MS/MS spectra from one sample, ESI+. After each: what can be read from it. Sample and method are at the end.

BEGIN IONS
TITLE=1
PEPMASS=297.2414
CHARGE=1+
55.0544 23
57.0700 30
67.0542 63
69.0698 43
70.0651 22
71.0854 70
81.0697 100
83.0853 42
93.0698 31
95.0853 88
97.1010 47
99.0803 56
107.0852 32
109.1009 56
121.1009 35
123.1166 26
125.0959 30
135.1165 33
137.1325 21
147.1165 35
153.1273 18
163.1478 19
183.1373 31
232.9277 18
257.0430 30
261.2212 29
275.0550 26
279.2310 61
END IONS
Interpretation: Losses from the precursor: H2O to 279.2310, 2 H2O to 261.2212. Fragments with one fitting formula: 163.1478 C12H19+, 153.1273 C10H17O+, 137.1325 C10H17+, 135.1165 C10H15+, 125.0959 C8H13O+, 123.1166 C9H15+, 121.1009 C9H13+, 109.1009 C8H13+, 107.0852 C8H11+, 99.0803 C6H11O+, 97.1010 C7H13+, 95.0853 C7H11+, 93.0698 C7H9+, 83.0853 C6H11+, 81.0697 C6H9+, 71.0854 C5H11+, 70.0651 C4H8N+, 69.0698 C5H9+, 67.0542 C5H7+, 57.0700 C4H9+, 55.0544 C4H7+. No formula scored well. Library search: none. Observed at 0.7 min.

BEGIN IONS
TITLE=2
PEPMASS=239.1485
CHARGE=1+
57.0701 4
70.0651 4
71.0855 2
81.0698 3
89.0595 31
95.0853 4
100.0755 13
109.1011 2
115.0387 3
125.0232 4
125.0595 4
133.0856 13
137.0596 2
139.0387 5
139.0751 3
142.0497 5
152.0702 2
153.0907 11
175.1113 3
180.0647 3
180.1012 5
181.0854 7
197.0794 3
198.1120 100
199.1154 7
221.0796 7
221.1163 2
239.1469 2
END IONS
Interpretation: Best ion formula, uncertain: C10H23O6+. Much of the strong signal is not assigned to this ion. Observed at 0.7 min.

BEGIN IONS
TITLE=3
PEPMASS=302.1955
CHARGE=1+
58.0653 3
62.0601 7 C2H8NO+
81.0696 7 C6H9+
86.0963 5 C5H12N+
95.0855 3
102.0911 100 C5H12NO+
123.1165 29 C9H15+
124.1204 3
128.1066 5 C7H14NO+
219.9684 3
237.9083 4
261.0750 11
279.1191 2
302.1965 66 precursor
END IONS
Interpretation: Tentatively CC1(C)CC(OC(=O)CCC(=O)O)CC(C)(C)N1CCO (C15H27NO5, [M+H]+). Observed at 0.7 min.
Possible structures for C15H27NO5 [M+H]+ (probability): CC1(C)CC(OC(=O)CCC(=O)O)CC(C)(C)N1CCO, p=63% | CC1(C)CC(O)CC(C)(C)N1CCOC(=O)CCC(=O)O, p=5% | CCON1C(C)(C)CC(OC(=O)CCC(=O)O)CC1(C)C, p=4% | CC(O)N1C(C)(C)CC(OC(=O)CCC(=O)O)CC1(C)C, p=3% | none of these, p=25%

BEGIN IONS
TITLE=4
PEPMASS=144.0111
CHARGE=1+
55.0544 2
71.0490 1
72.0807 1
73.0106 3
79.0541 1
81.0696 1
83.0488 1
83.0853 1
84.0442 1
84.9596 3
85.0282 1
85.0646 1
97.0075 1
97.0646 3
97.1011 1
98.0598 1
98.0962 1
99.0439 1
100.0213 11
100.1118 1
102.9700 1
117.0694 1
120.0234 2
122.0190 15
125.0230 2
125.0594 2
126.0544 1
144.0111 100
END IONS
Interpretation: Losses from the precursor: CO2 to 100.0213. Fragments with one fitting formula: 85.0282 C4H5O2+, 84.0442 C4H6NO+. No formula scored well. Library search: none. Observed at 0.8 min.

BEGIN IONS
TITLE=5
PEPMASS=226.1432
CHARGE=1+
70.0650 7 C4H8N+
81.0697 3
84.9595 3
90.9764 5
93.0696 3
95.0853 4
102.0911 2
107.0852 3
110.0598 14 C6H8NO+
117.9795 3
124.0390 3
126.0545 3
126.0911 4 C7H12NO+
151.0725 3
161.9690 4
162.0069 4
163.0740 12 C10H11O2+ (C2H9NO lost)
163.1115 3
165.0881 17
166.0490 3
167.0697 7 C9H11O3+ (C3H9N lost)
180.0656 3
180.1014 12 C10H14NO2+ (C2H6O lost)
181.0854 100 C10H13O3+ (C2H7N lost)
182.0892 5
184.0963 3
195.0985 5
208.0954 7
END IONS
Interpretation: Best ion formula, uncertain: C12H20NO3+. Observed at 0.9 min.

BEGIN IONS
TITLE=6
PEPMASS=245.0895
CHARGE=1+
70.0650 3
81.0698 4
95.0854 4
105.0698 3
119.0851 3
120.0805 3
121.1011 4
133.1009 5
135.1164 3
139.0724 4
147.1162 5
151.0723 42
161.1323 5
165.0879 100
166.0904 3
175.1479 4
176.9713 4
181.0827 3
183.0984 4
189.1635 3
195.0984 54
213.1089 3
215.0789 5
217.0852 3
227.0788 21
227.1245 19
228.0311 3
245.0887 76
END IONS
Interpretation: Losses from the precursor: H2O to 227.0788. No formula scored well. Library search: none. Observed at 0.6 min.

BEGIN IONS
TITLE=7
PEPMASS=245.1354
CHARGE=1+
57.0701 3
67.0543 3
81.0696 5
93.0697 3
95.0853 5
105.0696 4
107.0852 3
109.1011 3
119.0851 5
121.1009 4
125.0230 3
133.1008 6
135.1166 3
139.0726 3
147.1164 4
149.1320 3
151.0723 32
161.1322 6
163.1475 3
165.0879 100 C6H9N6+ (C2H8O3 lost)
175.1474 4
176.9713 4
183.0991 4 C6H11N6O+ (C2H6O2 lost)
195.0985 49 C7H11N6O+ (CH6O2 lost)
199.1080 4
203.0683 3
217.0853 3
227.1246 15 C8H15N6O2+ (H2O lost)
END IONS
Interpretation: Best ion formula, uncertain: C8H17N6O3+. A better scan would help confirm this. Observed at 0.8 min.
Possible structures for C8H16N6O3 [M+H]+ (probability): COCNc1nc(NCO)nc(NCOC)n1, p=25% | COCN(COC)c1nc(N)nc(NCO)n1, p=11% | none of these, p=64%

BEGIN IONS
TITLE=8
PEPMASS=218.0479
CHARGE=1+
69.0334 10 C4H5O+
70.0651 22 C4H8N+
81.0334 13 C5H5O+
87.0075 9 C3H3O3+
87.0260 38 C4H7S+
93.0698 8 C7H9+
99.0438 13 C5H7O2+
104.0340 24 C3H6NO3+
104.0526 58 C4H10NS+
128.9505 22
132.0474 100 C5H10NOS+ (C3H2O3 lost)
137.0594 43 C8H9O2+ (H3NO2S lost)
146.9610 19 C3HNO4S+•
156.0650 49 C7H10NO3+ (CH2OS lost)
158.0598 14
159.0646 11 C7H11O4+ (CHNS lost)
172.0422 8 C7H10NO2S+ (CH2O2 lost)
176.9714 86
183.0644 13
189.0895 8
190.0527 38 C7H12NO3S+ (CO lost)
191.0699 15
194.9440 8
194.9820 42
200.0371 26 C8H10NO3S+ (H2O lost)
200.0735 15
201.0544 10
218.0467 21 precursor
END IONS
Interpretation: Best ion formula, uncertain: C8H12NO4S+. Observed at 0.9 min.

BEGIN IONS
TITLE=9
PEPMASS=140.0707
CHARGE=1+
55.0181 8 C3H3O+ (C4H7NO lost)
55.0544 9 C4H7+ (C3H3NO2 lost)
67.0542 15 C5H7+ (C2H3NO2 lost)
69.0335 7 C4H5O+ (C3H5NO lost)
69.0697 8 C5H9+ (C2HNO2 lost)
71.0491 7 C4H7O+ (C3H3NO lost)
74.0963 28
79.0541 7 C6H7+ (CH3NO2 lost)
81.0334 6 C5H5O+ (C2H5NO lost)
81.0697 7 C6H9+ (CHNO2 lost)
83.0489 46 C5H7O+ (C2H3NO lost)
84.0523 6
86.0598 6 C4H8NO+ (C3H2O lost)
93.0697 11
95.0489 16 C6H7O+ (CH3NO lost)
95.0854 17
97.0282 5 C5H5O2+ (C2H5N lost)
97.0646 16 C6H9O+ (HNCO lost)
98.0598 7 C5H8NO+ (C2H2O lost)
111.0438 45 C6H7O2+ (CH3N lost)
112.0471 9
112.0755 16 C6H10NO+ (CO lost)
113.0593 8 C6H9O2+ (HCN lost)
116.9656 34
121.0281 7
121.0757 10
122.0598 7 C7H8NO+ (H2O lost)
140.0691 100 precursor
END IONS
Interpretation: Best ion formula, uncertain: C7H10NO2+. Observed at 0.7 min.

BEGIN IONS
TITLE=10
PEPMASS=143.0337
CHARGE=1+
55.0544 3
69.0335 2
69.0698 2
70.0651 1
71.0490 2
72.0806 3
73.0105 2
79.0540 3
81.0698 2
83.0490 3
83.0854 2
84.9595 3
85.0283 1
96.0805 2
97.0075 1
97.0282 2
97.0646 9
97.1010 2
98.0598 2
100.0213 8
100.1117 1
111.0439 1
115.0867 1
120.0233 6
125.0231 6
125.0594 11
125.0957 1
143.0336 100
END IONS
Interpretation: Ion C6H7O4+, likely [M+H]+ of C6H6O4; structure open. Observed at 0.8 min.

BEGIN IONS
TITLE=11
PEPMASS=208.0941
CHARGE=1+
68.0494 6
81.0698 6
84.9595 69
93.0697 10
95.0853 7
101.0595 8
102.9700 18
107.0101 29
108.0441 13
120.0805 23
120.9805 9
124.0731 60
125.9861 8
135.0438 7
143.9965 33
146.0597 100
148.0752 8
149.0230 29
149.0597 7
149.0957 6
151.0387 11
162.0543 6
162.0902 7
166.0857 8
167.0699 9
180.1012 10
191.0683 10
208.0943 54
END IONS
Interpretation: Composition C9H15NNaO3+; not identified further. Another ion of the same compound would help confirm this. Observed at 0.7 min.

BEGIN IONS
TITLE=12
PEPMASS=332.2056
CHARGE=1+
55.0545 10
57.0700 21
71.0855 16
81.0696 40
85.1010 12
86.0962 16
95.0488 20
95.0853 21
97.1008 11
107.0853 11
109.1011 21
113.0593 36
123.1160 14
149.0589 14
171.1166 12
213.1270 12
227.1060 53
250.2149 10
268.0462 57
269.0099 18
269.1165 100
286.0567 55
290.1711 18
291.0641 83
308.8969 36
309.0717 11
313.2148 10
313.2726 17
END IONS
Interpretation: Best ion formula, uncertain: C16H30NO6+. A better scan would help confirm this. Observed at 0.8 min.

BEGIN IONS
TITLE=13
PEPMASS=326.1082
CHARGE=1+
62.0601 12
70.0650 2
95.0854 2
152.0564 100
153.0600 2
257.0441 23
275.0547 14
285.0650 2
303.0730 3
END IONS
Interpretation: Fragments with one fitting formula: 62.0601 C2H8NO+. Formula candidates: C12H24NO5S2+ 0.45. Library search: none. Observed at 0.7 min.

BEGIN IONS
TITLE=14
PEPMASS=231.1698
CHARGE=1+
69.0698 4 C5H9+
72.0806 11 C4H10N+
85.0283 4
86.0962 100 C5H12N+
87.0994 4
111.0437 3
130.0860 5 C6H12NO2+
151.0723 8
167.0012 2
175.0748 3
185.0117 5
200.0700 2
203.0687 4
203.0855 2
213.0905 2
214.0562 4
231.1706 8 precursor
END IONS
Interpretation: Tentatively H-Ile-Val-OH, CCC(C)C(N)C(=O)NC(C(=O)O)C(C)C or a related isomer (C11H22N2O3, [M+H]+). Likely class: Carboxylic acids and derivatives. Observed at 0.7 min.
Possible structures for C11H22N2O3 [M+H]+ (probability): H-Ile-Val-OH, CCC(C)C(N)C(=O)NC(C(=O)O)C(C)C, p=42% | Leucylvaline, CC(C)CC(N)C(=O)NC(C(=O)O)C(C)C, p=6% | none of these, p=52%

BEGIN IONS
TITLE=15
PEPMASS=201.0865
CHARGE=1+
79.0541 23 C6H7+
81.0333 12 C5H5O+
81.0697 5 C6H9+
86.0598 7 C4H8NO+
93.0697 16 C7H9+
95.0853 6 C7H11+
97.0282 5 C5H5O2+
102.0910 5 C5H12NO+ (C3HNO3 lost)
109.1009 7
115.0387 5 C5H7O3+ (C3H6N2O lost)
119.0853 13
121.0646 5
121.1009 17
123.0437 9 C7H7O2+ (CH6N2O2 lost)
127.0862 8 C6H11N2O+ (C2H2O3 lost)
131.9740 8
137.0958 13
139.0861 25 C7H11N2O+ (CH2O3 lost)
140.0702 21 C7H10NO2+ (CH3NO2 lost)
141.0544 5 C7H9O3+ (CH4N2O lost)
147.0800 13
149.9843 5
155.0811 100 C7H11N2O2+ (CH2O2 lost)
157.0968 7 C7H13N2O2+ (CO2 lost)
165.0906 36
177.9796 4
183.0761 66 C8H11N2O3+ (H2O lost)
183.1011 25
END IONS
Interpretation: Ion C8H13N2O4+, likely [M+H]+ of C8H12N2O4; structure open. Observed at 0.7 min.

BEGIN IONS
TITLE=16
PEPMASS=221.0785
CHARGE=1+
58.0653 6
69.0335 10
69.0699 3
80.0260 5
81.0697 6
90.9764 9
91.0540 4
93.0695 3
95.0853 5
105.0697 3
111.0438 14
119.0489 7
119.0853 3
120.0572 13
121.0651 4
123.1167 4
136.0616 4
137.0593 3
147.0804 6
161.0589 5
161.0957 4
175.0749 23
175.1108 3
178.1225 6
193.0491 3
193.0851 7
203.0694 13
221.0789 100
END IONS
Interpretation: Best ion formula, uncertain: C8H9N6O2+. May be an in-source fragment. Observed at 0.8 min.

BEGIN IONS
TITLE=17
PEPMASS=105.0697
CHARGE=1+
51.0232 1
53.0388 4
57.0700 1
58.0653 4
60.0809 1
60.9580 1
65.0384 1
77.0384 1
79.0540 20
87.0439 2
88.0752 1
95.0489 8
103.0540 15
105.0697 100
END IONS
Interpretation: Composition C8H9+; not identified further. Observed at 0.7 min.

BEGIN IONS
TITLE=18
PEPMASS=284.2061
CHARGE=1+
55.0544 12 C4H7+
57.0701 32 C4H9+
67.0542 9 C5H7+
69.0698 26 C5H9+
70.0651 24
71.0854 25 C5H11+
81.0697 24 C6H9+
83.0853 24 C6H11+
84.0807 10
85.1010 14 C6H13+
86.0598 12
89.0595 63 C4H9O2+
93.0697 10 C7H9+
95.0853 22 C7H11+
97.0646 11 C6H9O+
97.1010 23 C7H13+
102.0911 13
107.0853 11 C8H11+
109.1009 13 C8H13+
121.1009 15 C9H13+
125.0959 11 C8H13O+
133.0857 49 C6H13O3+
135.1166 18 C10H15+
149.1321 13 C11H17+
163.1476 10
177.1117 9
239.1484 100 C10H23O6+ (C2H7N lost)
247.2418 13
END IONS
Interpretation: Best ion formula, uncertain: C12H30NO6+. Observed at 0.9 min.

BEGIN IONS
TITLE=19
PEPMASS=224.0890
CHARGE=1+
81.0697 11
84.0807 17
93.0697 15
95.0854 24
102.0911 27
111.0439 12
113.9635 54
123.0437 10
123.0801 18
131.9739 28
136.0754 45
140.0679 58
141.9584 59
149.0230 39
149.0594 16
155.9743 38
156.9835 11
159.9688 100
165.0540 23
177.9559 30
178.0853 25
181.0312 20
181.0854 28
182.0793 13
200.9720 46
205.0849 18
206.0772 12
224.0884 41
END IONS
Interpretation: Best ion formula, uncertain: C9H15NNaO4+. Another ion of the same compound would help confirm this. Observed at 0.8 min.

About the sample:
Sample origin: Alternaria
MS platform: Q Exactive
Sample: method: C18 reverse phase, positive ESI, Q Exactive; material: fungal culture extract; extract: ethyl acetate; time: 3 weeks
Title: Chemical and Genetic Fungal Diversity
Accession: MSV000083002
